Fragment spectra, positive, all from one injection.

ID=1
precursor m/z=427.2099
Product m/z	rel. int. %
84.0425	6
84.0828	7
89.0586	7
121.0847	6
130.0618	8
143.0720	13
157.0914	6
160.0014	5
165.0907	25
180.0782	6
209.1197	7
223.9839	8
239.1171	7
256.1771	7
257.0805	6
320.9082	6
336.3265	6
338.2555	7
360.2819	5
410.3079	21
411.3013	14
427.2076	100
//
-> By mass alone: 121.0847 C5H13O3+, 89.0586 C4H9O2+. Possible markers: 89.0586 (polyethylene glycol unit). Retention 5.6 min.

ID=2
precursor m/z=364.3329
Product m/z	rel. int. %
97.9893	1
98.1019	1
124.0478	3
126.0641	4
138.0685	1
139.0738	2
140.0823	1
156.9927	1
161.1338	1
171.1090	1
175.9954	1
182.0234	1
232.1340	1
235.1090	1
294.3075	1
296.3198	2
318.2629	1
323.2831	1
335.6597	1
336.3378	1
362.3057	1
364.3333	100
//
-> Precursor loses CO to 336.3378. Retention 6.4 min.

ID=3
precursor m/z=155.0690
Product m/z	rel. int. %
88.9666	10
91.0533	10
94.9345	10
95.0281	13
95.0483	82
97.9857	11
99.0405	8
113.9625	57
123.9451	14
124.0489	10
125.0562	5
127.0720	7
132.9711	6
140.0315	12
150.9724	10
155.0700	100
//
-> Ion formula probably C8H11O3+. A better scan would help confirm this. Retention 3.7 min.

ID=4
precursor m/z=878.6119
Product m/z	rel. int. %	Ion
252.2670	13	C17H34N+
253.2714	4
264.2137	5
264.2668	89	C18H34N+
265.2681	12
282.2757	13
506.4946	7
507.4893	3
518.4927	28	C34H64NO2+
519.4950	7
520.5063	5	C34H66NO2+
536.5023	100	C34H66NO3+
537.5082	30
538.5107	5
554.5175	6
698.5536	3
699.5574	4
736.5278	2
860.6109	28
861.6172	15	C46H87NO13+•
862.6064	5
874.5670	2
//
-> Tentatively the lipid Hex2Cer 34:1;O3 (C46H87NO14, [M+H]+). Estimated probability 0.88. Retention 8.0 min.

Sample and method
Sample origin: Homo sapiens
Instrument: maXis
Clinical group: healthy
Method: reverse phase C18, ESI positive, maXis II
Material: feces
Extract: methanol-water (1:1)
Study: twin study
